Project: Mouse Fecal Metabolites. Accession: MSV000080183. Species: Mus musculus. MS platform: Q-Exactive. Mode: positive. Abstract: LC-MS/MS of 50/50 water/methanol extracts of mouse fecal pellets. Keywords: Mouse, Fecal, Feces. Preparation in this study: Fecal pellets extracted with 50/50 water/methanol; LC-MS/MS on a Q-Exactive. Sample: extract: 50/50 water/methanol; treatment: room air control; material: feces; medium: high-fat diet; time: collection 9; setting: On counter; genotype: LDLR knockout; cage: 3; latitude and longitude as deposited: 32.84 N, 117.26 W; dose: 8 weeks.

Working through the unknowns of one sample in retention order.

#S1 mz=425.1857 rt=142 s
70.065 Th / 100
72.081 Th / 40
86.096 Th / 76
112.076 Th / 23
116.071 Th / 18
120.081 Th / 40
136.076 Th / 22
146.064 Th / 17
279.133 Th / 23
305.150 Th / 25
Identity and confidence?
By mass alone: 120.081 C8H10N+, 116.071 C5H10NO2+, 86.096 C5H12N+, 72.081 C4H10N+, 70.065 C4H8N+. Possible markers: 120.081 (phenylalanine immonium), 86.096 (leucine or isoleucine immonium), 70.065 (proline immonium).

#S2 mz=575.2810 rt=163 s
70.065 Th / 87 "C4H8N+"
72.081 Th / 52 "C4H10N+"
84.044 Th / 15 "C4H6NO+"
86.096 Th / 100 "C5H12N+"
120.081 Th / 61 "C8H10N+"
136.076 Th / 29 "C8H10NO+"
159.091 Th / 19 "C10H11N2+"
186.124 Th / 15 "C8H16N3O2+"
215.139 Th / 18 "C10H19N2O3+"
229.155 Th / 35 "C11H21N2O3+"
Best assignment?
Ion formula probably C27H39N6O8+. This spectrum alone may not be enough to confirm it. (p = 0.58).
Chance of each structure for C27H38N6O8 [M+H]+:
10% O=C1CCC(C(=O)NCC(=O)N2CCCC2C(=O)N2CCCC2C(=O)N2CCCC2C(=O)N2CCCC2C(=O)O)N1 (in silico)
90% not listed

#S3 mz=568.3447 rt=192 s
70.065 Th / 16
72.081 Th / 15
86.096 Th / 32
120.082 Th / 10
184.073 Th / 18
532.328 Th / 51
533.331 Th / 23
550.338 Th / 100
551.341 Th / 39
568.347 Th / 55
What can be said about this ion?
By mass alone: 86.096 C5H12N+, 72.081 C4H10N+, 70.065 C4H8N+. Possible markers: 70.065 (proline immonium).

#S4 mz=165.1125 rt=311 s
83.060 Th / 22 "C4H7N2+ (loss of C4H6N2)"
84.960 Th / 18
107.060 Th / 23 "C6H7N2+ (loss of C2H6N2)"
120.081 Th / 21
124.087 Th / 100 "C6H10N3+ (loss of C2H3N)"
125.073 Th / 12
125.084 Th / 19
148.089 Th / 41
149.024 Th / 14
165.114 Th / 42 "C8H13N4+ (precursor)"
Identity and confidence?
The ion is C8H13N4+. This scan alone may not settle the call. (p = 0.94)
